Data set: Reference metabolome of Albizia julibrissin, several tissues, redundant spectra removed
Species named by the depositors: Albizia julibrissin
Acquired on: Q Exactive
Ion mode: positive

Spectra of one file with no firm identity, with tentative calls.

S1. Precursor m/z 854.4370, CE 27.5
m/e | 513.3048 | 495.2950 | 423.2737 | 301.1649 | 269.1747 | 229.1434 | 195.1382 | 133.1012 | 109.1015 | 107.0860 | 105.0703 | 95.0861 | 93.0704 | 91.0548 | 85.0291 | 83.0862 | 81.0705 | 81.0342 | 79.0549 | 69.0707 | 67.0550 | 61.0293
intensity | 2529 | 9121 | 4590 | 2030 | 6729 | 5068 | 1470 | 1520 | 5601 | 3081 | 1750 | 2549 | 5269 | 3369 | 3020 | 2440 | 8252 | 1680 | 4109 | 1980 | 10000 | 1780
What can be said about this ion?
Fragments with one fitting formula: 133.1012 C10H13+, 109.1015 C8H13+, 107.0860 C8H11+, 105.0703 C8H9+, 95.0861 C7H11+, 93.0704 C7H9+, 91.0548 C7H7+. Often a marker: 91.0548 (benzyl or tropylium); isomers are possible.

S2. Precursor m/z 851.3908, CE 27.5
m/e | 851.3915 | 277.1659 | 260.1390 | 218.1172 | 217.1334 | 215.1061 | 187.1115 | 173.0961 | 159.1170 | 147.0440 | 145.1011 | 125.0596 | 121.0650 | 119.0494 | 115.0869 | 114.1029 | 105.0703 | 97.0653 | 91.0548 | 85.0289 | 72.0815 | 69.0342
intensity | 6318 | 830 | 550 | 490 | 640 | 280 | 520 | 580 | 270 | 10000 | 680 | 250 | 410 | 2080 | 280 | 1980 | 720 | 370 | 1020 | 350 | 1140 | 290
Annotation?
Fragments with one fitting formula: 145.1011 C11H13+, 114.1029 C5H12N3+, 105.0703 C8H9+, 91.0548 C7H7+.

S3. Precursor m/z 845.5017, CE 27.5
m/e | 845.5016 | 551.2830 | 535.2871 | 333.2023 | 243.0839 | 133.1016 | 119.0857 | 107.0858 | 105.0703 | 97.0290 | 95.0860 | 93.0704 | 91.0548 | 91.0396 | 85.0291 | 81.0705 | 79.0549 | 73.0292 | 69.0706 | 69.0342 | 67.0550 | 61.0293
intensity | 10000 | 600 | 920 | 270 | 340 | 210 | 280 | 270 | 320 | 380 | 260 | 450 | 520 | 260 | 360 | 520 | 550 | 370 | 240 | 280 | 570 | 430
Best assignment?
Fragments with one fitting formula: 133.1016 C10H13+, 119.0857 C9H11+, 107.0858 C8H11+, 105.0703 C8H9+, 95.0860 C7H11+, 93.0704 C7H9+, 91.0548 C7H7+, 91.0396 C3H7O3+. Often a marker: 91.0548 (benzyl or tropylium); isomers are possible.

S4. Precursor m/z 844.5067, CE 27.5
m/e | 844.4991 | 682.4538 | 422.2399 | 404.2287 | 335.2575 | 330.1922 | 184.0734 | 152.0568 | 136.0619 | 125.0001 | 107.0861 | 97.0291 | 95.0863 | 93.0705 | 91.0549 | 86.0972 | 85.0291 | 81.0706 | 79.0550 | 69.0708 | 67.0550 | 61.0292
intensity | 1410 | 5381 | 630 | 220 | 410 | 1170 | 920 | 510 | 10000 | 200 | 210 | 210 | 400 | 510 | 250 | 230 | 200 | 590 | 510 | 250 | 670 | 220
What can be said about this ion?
Neutral losses: C6H10O5 to 682.4538. Fragments with one fitting formula: 136.0619 C5H6N5+. Often a marker: 136.0619 (protonated adenine); isomers are possible.

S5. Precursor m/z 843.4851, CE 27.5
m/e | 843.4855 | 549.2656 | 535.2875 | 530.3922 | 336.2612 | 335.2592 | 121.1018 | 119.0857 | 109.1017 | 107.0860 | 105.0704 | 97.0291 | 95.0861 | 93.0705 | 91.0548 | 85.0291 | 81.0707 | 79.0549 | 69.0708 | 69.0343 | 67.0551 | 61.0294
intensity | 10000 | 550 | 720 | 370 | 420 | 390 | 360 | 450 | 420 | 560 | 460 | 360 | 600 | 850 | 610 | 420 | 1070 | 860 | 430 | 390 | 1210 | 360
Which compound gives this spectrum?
Fragments with one fitting formula: 119.0857 C9H11+, 109.1017 C8H13+, 107.0860 C8H11+, 105.0704 C8H9+, 95.0861 C7H11+, 91.0548 C7H7+. Often a marker: 91.0548 (benzyl or tropylium); isomers are possible.

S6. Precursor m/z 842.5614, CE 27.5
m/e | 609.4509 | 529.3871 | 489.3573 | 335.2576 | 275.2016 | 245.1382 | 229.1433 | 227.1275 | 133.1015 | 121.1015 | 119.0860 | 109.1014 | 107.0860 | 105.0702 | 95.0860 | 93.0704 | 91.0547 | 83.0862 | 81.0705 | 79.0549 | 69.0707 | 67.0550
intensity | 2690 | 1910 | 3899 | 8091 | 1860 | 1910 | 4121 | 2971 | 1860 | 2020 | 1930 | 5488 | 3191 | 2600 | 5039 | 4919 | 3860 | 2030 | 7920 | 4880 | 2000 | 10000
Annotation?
Fragments with one fitting formula: 133.1015 C10H13+, 121.1015 C9H13+, 119.0860 C9H11+, 109.1014 C8H13+, 107.0860 C8H11+, 105.0702 C8H9+, 95.0860 C7H11+, 93.0704 C7H9+, 91.0547 C7H7+. Often a marker: 91.0547 (benzyl or tropylium); isomers are possible.

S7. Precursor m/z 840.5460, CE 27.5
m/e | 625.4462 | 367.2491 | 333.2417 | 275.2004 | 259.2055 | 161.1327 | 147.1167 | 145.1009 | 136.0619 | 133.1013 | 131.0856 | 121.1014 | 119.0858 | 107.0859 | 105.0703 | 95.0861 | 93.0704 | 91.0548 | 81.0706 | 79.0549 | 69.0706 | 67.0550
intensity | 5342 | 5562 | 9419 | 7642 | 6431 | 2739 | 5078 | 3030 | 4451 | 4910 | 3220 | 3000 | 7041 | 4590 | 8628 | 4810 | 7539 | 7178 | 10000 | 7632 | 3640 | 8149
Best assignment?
Fragments with one fitting formula: 161.1327 C12H17+, 147.1167 C11H15+, 145.1009 C11H13+, 136.0619 C5H6N5+, 133.1013 C10H13+, 131.0856 C10H11+, 121.1014 C9H13+, 119.0858 C9H11+, 107.0859 C8H11+, 105.0703 C8H9+, 93.0704 C7H9+, 91.0548 C7H7+. Often a marker: 136.0619 (protonated adenine), 91.0548 (benzyl or tropylium); isomers are possible.

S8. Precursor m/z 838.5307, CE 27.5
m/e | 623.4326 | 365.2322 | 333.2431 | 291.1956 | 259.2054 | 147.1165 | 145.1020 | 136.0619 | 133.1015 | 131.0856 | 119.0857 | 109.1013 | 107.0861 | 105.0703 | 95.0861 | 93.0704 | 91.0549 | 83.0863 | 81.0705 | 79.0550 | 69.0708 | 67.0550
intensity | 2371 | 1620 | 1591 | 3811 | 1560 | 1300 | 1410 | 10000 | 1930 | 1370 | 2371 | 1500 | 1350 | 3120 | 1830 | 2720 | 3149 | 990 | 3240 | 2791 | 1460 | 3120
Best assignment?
Ion formula probably C45H76NO13+.
Peak assignments: 365.2322 = C21H33O5+ | 333.2431 = C21H33O3+ | 291.1956 = C18H27O3+ | 259.2054 = C18H27O+ | 147.1165 = C11H15+ | 145.1020 = C11H13+ | 133.1015 = C10H13+ | 131.0856 = C10H11+ | 119.0857 = C9H11+ | 109.1013 = C8H13+ | 107.0861 = C8H11+ | 105.0703 = C8H9+ | 95.0861 = C7H11+ | 93.0704 = C7H9+ | 91.0549 = C7H7+ | 83.0863 = C6H11+ | 81.0705 = C6H9+ | 79.0550 = C6H7+ | 69.0708 = C5H9+ | 67.0550 = C5H7+
